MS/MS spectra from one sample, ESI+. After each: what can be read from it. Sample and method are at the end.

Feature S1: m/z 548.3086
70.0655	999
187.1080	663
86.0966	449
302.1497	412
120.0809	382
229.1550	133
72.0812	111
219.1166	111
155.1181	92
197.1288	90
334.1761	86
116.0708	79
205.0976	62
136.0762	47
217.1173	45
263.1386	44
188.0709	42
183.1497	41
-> Tentative composition C27H42N5O7+. Another ion of the same compound would help confirm this. RT 2.2 min.
Assigned peaks: 70.0655 C4H8N+; 72.0812 C4H10N+; 86.0966 C5H12N+; 116.0708 C5H10NO2+; 120.0809 C8H10N+; 136.0762 C8H10NO+; 155.1181 C8H15N2O+; 183.1497 C10H19N2O+; 187.1080 C8H15N2O3+; 188.0709 C11H10NO2+; 197.1288 C10H17N2O2+; 205.0976 C11H13N2O2+; 219.1166 C17H15+; 229.1550 C11H21N2O3+; 263.1386 C14H19N2O3+; 302.1497 C16H20N3O3+; 334.1761 C17H24N3O4+

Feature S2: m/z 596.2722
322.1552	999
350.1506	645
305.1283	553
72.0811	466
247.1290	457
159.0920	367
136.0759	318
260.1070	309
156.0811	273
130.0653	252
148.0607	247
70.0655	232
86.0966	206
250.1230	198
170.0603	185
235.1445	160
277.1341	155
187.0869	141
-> Tentative composition C30H38N5O8+. RT 2.1 min.
Assigned peaks: 70.0655 C4H8N+; 72.0811 C4H10N+; 86.0966 C5H12N+; 130.0653 C9H8N+; 136.0759 C8H10NO+; 148.0607 C5H10NO4+; 156.0811 C11H10N+; 159.0920 C10H11N2+; 170.0603 C11H8NO+; 187.0869 C11H11N2O+; 235.1445 C13H19N2O2+; 247.1290 C10H19N2O5+; 250.1230 C17H16NO+; 260.1070 C18H14NO+; 277.1341 C18H17N2O+; 305.1283 C19H17N2O2+; 322.1552 C19H20N3O2+; 350.1506 C20H20N3O3+

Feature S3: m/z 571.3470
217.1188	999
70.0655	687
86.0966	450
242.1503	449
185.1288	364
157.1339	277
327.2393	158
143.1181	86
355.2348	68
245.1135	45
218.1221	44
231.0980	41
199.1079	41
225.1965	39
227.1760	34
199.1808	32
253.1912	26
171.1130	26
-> By mass alone: 86.0966 C5H12N+, 70.0655 C4H8N+. RT 2.1 min.

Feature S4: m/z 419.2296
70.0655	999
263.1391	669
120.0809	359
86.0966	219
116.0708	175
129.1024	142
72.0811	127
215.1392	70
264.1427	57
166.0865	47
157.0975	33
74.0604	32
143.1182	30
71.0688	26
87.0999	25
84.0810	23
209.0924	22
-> Tentative composition C21H31N4O5+. RT 2.1 min.
Candidates for C21H30N4O5 [M+H]+, with the chance of each: 20% CC(C)C(NC(=O)CN)C(=O)N1CCCC1C(=O)NC(Cc1ccccc1)C(=O)O (in silico); 80% none of these
Assigned peaks: 70.0655 C4H8N+; 72.0811 C4H10N+; 86.0966 C5H12N+; 116.0708 C5H10NO2+; 120.0809 C8H10N+; 129.1024 C6H13N2O+; 166.0865 C9H12NO2+; 215.1392 C10H19N2O3+; 263.1391 C14H19N2O3+

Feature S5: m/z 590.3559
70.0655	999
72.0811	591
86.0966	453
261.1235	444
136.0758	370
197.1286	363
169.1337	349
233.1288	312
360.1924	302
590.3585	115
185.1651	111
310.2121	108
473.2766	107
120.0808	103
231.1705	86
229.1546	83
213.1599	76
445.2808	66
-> Ion C30H48N5O7+, likely [M+H]+ of C30H47N5O7; structure open. RT 2.3 min.
Candidates for C30H47N5O7 [M+H]+, with the chance of each: 10% CC(C)CC(N)C(=O)NC(C(=O)NC(C(=O)NC(Cc1ccc(O)cc1)C(=O)N1CCCC1C(=O)O)C(C)C)C(C)C; 4% CCC(C)C(NC(=O)C(N)C(C)C)C(=O)NC(Cc1ccc(O)cc1)C(=O)N1CCCC1C(=O)NC(C(=O)O)C(C)C (in silico); 4% CC(C)CC(N)C(=O)NC(C(=O)N1CCCC1C(=O)NC(Cc1ccc(O)cc1)C(=O)NC(C(=O)O)C(C)C)C(C)C (in silico); 82% none of these
Assigned peaks: 70.0655 C4H8N+; 72.0811 C4H10N+; 86.0966 C5H12N+; 120.0808 C8H10N+; 136.0758 C8H10NO+; 169.1337 C9H17N2O+; 185.1651 C10H21N2O+; 197.1286 C10H17N2O2+; 213.1599 C11H21N2O2+; 229.1546 C11H21N2O3+; 231.1705 C11H23N2O3+; 233.1288 C13H17N2O2+; 261.1235 C14H17N2O3+; 310.2121 C16H28N3O3+; 360.1924 C19H26N3O4+; 445.2808 C24H37N4O4+; 473.2766 C25H37N4O5+; 590.3585 C30H48N5O7+ precursor

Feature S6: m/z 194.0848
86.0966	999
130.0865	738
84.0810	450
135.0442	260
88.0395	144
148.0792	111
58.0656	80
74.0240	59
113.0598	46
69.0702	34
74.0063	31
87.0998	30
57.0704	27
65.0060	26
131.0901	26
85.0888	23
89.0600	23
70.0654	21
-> Ion C7H16NO3S+, likely [M+H]+ of C7H15NO3S; structure open. RT 2.1 min.
Assigned peaks: 58.0656 C3H8N+; 74.0240 C2H4NO2+; 84.0810 C5H10N+; 86.0966 C5H12N+; 88.0395 C3H6NO2+; 113.0598 C6H9O2+ (loss of CH7NOS); 130.0865 C6H12NO2+ (loss of CH4OS); 148.0792 C6H14NOS+ (loss of CH2O2)

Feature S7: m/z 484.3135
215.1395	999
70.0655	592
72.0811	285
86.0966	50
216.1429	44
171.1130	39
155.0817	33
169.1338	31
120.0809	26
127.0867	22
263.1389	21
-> Tentative composition C23H42N5O6+. Likely class: Polypeptides. This scan alone may not settle the call. RT 2.1 min.
Assigned peaks: 70.0655 C4H8N+; 72.0811 C4H10N+; 86.0966 C5H12N+; 215.1395 C10H19N2O3+

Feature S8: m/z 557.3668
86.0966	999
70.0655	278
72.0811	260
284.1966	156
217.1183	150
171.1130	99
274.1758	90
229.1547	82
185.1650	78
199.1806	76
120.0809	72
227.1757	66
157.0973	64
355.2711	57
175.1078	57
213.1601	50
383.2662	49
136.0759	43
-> By mass alone: 120.0809 C8H10N+, 86.0966 C5H12N+, 72.0811 C4H10N+, 70.0655 C4H8N+. RT 2.3 min.

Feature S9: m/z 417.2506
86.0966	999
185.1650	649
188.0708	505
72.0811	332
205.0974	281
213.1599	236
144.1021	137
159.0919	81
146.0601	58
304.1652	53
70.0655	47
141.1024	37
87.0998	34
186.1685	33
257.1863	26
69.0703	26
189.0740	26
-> [M+H]+ of C22H32N4O4; a weak lead is CCC(C)C(N)C(=O)NC(C(=O)NC(Cc1c[nH]c2ccccc12)C(=O)O)C(C)C or something close to it. Likely class: Polypeptides. RT 2.2 min.
Candidates for C22H32N4O4 [M+H]+, with the chance of each: 15% CCC(C)C(N)C(=O)NC(C(=O)NC(Cc1c[nH]c2ccccc12)C(=O)O)C(C)C; 8% CCC(C)C(NC(=O)C(N)C(C)C)C(=O)NC(Cc1c[nH]c2ccccc12)C(=O)O; 8% CC(C)CC(N)C(=O)NC(C(=O)NC(Cc1c[nH]c2ccccc12)C(=O)O)C(C)C; 69% none of these
Assigned peaks: 70.0655 C4H8N+; 72.0811 C4H10N+; 86.0966 C5H12N+; 144.1021 C7H14NO2+; 146.0601 C9H8NO+; 159.0919 C10H11N2+; 185.1650 C10H21N2O+; 188.0708 C11H10NO2+; 205.0974 C11H13N2O2+; 213.1599 C11H21N2O2+; 304.1652 C16H22N3O3+

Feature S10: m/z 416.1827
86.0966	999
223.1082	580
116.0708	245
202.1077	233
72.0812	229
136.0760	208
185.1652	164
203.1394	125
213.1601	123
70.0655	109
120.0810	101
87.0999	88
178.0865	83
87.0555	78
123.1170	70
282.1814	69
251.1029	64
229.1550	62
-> [M+H]+ of C21H25N3O6; a weak lead is Tyr-Ser-Phe, NC(Cc1ccc(O)cc1)C(=O)NC(CO)C(=O)NC(Cc1ccccc1)C(=O)O or something close to it. RT 2.0 min.
Candidates for C21H25N3O6 [M+H]+, with the chance of each: 23% Tyr-Ser-Phe, NC(Cc1ccc(O)cc1)C(=O)NC(CO)C(=O)NC(Cc1ccccc1)C(=O)O; 5% Ser-Tyr-Phe, NC(CO)C(=O)NC(Cc1ccc(O)cc1)C(=O)NC(Cc1ccccc1)C(=O)O; 72% none of these
Assigned peaks: 70.0655 C4H8N+; 72.0812 C4H10N+; 86.0966 C5H12N+; 87.0555 C3H7N2O+; 116.0708 C5H10NO2+; 120.0810 C8H10N+; 123.1170 C9H15+; 136.0760 C8H10NO+; 178.0865 C10H12NO2+; 202.1077 C9H16NO4+; 203.1394 C9H19N2O3+; 213.1601 C11H21N2O2+; 223.1082 C11H15N2O3+; 229.1550 C11H21N2O3+; 251.1029 C12H15N2O4+

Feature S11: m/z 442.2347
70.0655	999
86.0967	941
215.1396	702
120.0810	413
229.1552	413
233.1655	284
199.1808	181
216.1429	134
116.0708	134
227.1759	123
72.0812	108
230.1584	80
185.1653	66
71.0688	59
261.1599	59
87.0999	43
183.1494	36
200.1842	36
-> Ion C24H32N3O5+, likely [M+H]+ of C24H31N3O5; structure open. RT 2.1 min.
Candidates for C24H31N3O5 [M+H]+, with the chance of each: 8% Phe-Ile-Tyr, CCC(C)C(NC(=O)C(N)Cc1ccccc1)C(=O)NC(Cc1ccc(O)cc1)C(=O)O; 4% Phe-Leu-Tyr, CC(C)CC(NC(=O)C(N)Cc1ccccc1)C(=O)NC(Cc1ccc(O)cc1)C(=O)O; 88% none of these
Assigned peaks: 70.0655 C4H8N+; 72.0812 C4H10N+; 86.0967 C5H12N+; 116.0708 C5H10NO2+; 120.0810 C8H10N+; 185.1653 C10H21N2O+; 199.1808 C11H23N2O+; 215.1396 C10H19N2O3+; 227.1759 C12H23N2O2+; 229.1552 C11H21N2O3+; 233.1655 C14H21N2O+; 261.1599 C15H21N2O2+

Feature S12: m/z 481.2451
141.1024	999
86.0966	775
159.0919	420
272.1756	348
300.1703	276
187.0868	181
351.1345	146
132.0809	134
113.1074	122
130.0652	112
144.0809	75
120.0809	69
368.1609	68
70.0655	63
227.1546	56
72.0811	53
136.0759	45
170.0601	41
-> [M+H]+ of C26H32N4O5; a weak lead is CCC(C)C(N)C(=O)NC(Cc1c[nH]c2ccccc12)C(=O)NC(Cc1ccc(O)cc1)C(=O)O or something close to it. Likely class: Polypeptides. RT 2.2 min.
Candidates for C26H32N4O5 [M+H]+, with the chance of each: 33% CCC(C)C(N)C(=O)NC(Cc1c[nH]c2ccccc12)C(=O)NC(Cc1ccc(O)cc1)C(=O)O; 11% CC(C)CC(N)C(=O)NC(Cc1c[nH]c2ccccc12)C(=O)NC(Cc1ccc(O)cc1)C(=O)O; 56% none of these
Assigned peaks: 70.0655 C4H8N+; 72.0811 C4H10N+; 86.0966 C5H12N+; 113.1074 C6H13N2+; 120.0809 C8H10N+; 130.0652 C9H8N+; 132.0809 C9H10N+; 136.0759 C8H10NO+; 141.1024 C7H13N2O+; 144.0809 C10H10N+; 159.0919 C10H11N2+; 170.0601 C11H8NO+; 187.0868 C11H11N2O+; 227.1546 C15H19N2+; 272.1756 C16H22N3O+; 300.1703 C17H22N3O2+; 351.1345 C20H19N2O4+; 368.1609 C20H22N3O4+

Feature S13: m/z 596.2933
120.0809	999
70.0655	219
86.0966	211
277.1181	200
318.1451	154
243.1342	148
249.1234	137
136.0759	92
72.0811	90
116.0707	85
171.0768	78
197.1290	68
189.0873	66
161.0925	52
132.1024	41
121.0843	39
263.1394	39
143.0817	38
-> Tentative composition C27H42N5O10+. RT 2.3 min.
Candidates for C27H41N5O10 [M+H]+, with the chance of each: 5% CCC(C)C(N)C(=O)NC(CCC(=O)O)C(=O)NC(Cc1ccccc1)C(=O)NC(C(=O)NC(CO)C(=O)O)C(C)O (in silico); 5% CC(C)CC(NC(=O)C(NC(=O)C(CCC(=O)O)NC(=O)C(N)Cc1ccccc1)C(C)O)C(=O)NC(CO)C(=O)O; 90% none of these
Assigned peaks: 70.0655 C4H8N+; 72.0811 C4H10N+; 86.0966 C5H12N+; 116.0707 C5H10NO2+; 120.0809 C8H10N+; 132.1024 C6H14NO2+; 136.0759 C8H10NO+; 161.0925 C6H13N2O3+; 171.0768 C7H11N2O3+; 189.0873 C7H13N2O4+; 197.1290 C10H17N2O2+; 243.1342 C11H19N2O4+; 249.1234 C13H17N2O3+; 277.1181 C14H17N2O4+; 318.1451 C16H20N3O4+

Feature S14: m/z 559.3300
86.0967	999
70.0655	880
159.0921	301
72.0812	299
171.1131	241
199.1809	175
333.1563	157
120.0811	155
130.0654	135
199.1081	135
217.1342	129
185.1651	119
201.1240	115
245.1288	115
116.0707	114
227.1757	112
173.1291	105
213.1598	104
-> By mass alone: 159.0921 C10H11N2+, 130.0654 C9H8N+, 120.0811 C8H10N+, 116.0707 C5H10NO2+, 86.0967 C5H12N+, 72.0812 C4H10N+, 70.0655 C4H8N+. RT 2.1 min.

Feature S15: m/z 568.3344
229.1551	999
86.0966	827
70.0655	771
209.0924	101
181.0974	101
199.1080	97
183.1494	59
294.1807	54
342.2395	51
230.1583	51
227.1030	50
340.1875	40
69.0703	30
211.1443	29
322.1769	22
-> [M+H]+ of C27H45N5O8; a weak lead is CCC(C)C(NC(=O)C1CCCN1C(=O)C(N)CCC(=O)O)C(=O)N1CCCC1C(=O)NC(CC(C)C)C(=O)O or something close to it. RT 2.2 min.
Assigned peaks: 70.0655 C4H8N+; 86.0966 C5H12N+; 181.0974 C9H13N2O2+; 183.1494 C10H19N2O+; 199.1080 C9H15N2O3+; 209.0924 C10H13N2O3+; 227.1030 C10H15N2O4+; 229.1551 C11H21N2O3+; 294.1807 C15H24N3O3+; 342.2395 C17H32N3O4+

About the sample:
Source given for the study: environmental samples
MS platform: Q Exactive
Preparation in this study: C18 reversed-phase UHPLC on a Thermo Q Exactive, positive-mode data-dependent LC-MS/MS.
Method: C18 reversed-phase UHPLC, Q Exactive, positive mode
Dataset: EMP 500 Metabolomics
Tags: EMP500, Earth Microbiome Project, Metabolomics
